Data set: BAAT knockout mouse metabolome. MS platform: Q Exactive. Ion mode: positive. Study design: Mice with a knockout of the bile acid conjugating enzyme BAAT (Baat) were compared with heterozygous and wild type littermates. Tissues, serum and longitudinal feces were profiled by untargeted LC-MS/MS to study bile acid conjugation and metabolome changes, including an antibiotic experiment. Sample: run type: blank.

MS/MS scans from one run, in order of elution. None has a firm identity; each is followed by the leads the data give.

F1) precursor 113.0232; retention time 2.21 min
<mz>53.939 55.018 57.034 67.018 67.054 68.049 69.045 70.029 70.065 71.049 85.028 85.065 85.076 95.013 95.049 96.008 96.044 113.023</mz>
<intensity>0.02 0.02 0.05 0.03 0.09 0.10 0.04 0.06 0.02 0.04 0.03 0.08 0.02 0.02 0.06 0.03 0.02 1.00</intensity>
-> Precursor loses H2O to 95.013, CO to 85.028, CH2O2 to 67.018. By mass alone: 95.013 C5H3O2+, 85.028 C4H5O2+, 67.018 C4H3O+, 57.034 C3H5O+, 55.018 C3H3O+.

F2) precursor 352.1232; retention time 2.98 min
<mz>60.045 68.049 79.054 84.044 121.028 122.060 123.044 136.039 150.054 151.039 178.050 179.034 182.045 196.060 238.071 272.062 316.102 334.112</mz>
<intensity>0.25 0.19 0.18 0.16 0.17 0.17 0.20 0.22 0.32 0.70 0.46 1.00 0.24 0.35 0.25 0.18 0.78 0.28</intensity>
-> [M+H]+ of C13H21NO10; a weak lead is N-Acetyl-9-O-acetylneuraminic acid, CC(=O)NC1C(O)CC(O)(C(=O)O)OC1C(O)C(O)COC(C)=O or something close to it. Class: Organooxygen compounds. (p = 0.51).
Annotated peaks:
334.112 = C13H20NO9+
316.102 = C13H18NO8+
272.062 = C7H14NO10+
238.071 = C11H12NO5+
182.045 = C8H8NO4+
179.034 = C9H7O4+
178.050 = C9H8NO3+
151.039 = C8H7O3+
150.054 = C8H8NO2+
136.039 = C7H6NO2+
123.044 = C7H7O2+
122.060 = C7H8NO+
121.028 = C7H5O2+
84.044 = C4H6NO+
79.054 = C6H7+
68.049 = C4H6N+
60.045 = C2H6NO+
Ranked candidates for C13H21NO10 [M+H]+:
N-Acetyl-9-O-acetylneuraminic acid, CC(=O)NC1C(O)CC(O)(C(=O)O)OC1C(O)C(O)COC(C)=O: 0.21
7-O-Acetyl-N-acetylneuraminic acid, CC(=O)NC1C(O)CC(O)(C(=O)O)OC1C(OC(C)=O)C(O)CO: 0.07
CC(=O)OCC(O)C(O)C1OC(O)(C(=O)O)CC(O)(C(C)=O)C1N: 0.04
CC(=O)NC1C(OC(C)=O)CC(O)(C(=O)O)OC1C(O)C(O)CO: 0.04
other: 0.64

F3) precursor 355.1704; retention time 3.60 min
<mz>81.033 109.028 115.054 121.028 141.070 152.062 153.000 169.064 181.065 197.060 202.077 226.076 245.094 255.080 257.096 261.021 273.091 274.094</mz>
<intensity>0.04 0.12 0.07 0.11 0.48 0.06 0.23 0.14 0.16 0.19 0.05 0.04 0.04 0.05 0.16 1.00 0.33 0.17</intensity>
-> By mass alone: 141.070 C11H9+, 115.054 C9H7+, 109.028 C6H5O2+.
